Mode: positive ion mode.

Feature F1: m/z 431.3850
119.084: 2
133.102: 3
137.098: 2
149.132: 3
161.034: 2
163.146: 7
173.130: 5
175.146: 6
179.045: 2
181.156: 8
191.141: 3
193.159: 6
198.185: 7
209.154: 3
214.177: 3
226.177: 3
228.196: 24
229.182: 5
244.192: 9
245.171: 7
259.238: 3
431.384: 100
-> By mass alone: 149.132 C11H17+. Observed at 3.4 min.

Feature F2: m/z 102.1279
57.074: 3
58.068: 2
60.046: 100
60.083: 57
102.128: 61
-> Ion formula probably C6H16N+. Much of the strong signal is not assigned to this ion. Observed at 3.4 min.

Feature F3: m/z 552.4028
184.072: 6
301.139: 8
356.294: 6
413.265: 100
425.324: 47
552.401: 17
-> Ion formula probably C28H59NO7P+. A better scan would help confirm this. Observed at 3.4 min.
Assigned peaks: 184.072: C5H15NO4P+; 301.139: C11H26O7P+; 413.265: C19H42O7P+; 552.401: C28H59NO7P+ (precursor)

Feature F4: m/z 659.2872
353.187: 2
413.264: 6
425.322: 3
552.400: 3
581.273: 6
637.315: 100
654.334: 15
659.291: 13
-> Ion formula probably C33H50NaO8P2+. Much of the strong signal is not assigned to this ion. Observed at 3.5 min.

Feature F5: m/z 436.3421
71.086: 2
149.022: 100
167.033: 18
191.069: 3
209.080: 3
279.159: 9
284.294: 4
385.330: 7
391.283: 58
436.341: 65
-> Likely formula C26H42O4 ([M+NH4]+, ion C26H46NO4+). A better scan would help confirm this. Observed at 3.5 min.
Assigned peaks: 149.022: C8H5O3+; 167.033: C8H7O4+; 279.159: C16H23O4+; 391.283: C24H39O4+ (C2H7N lost); 436.341: C26H46NO4+ (precursor)

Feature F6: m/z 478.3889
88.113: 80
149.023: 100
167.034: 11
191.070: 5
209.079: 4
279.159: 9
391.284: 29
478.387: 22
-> Ion formula probably C29H52NO4+. Observed at 3.5 min.
Assigned peaks: 88.113: C5H14N+; 149.023: C8H5O3+; 167.034: C8H7O4+; 191.070: C11H11O3+; 209.079: C11H13O4+; 279.159: C16H23O4+; 391.284: C24H39O4+ (C5H13N lost); 478.387: C29H52NO4+ (precursor)

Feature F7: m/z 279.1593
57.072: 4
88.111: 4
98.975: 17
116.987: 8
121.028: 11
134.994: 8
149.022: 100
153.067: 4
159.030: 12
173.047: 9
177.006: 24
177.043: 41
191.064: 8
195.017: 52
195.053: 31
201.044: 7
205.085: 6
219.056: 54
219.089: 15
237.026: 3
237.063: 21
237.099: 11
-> The ion is C16H23O4+. Much of the strong signal is not assigned to this ion. Observed at 3.6 min.

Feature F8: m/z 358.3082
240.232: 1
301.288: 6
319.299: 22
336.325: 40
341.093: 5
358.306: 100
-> Ion formula probably C22H41NNaO+. This ion alone may not settle the call. Observed at 3.9 min.

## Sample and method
Source: Homo sapiens
Material: plasma
Title: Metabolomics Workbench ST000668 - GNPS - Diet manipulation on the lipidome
Tags: Metabolomics Workbench, ST000668, MS analysis
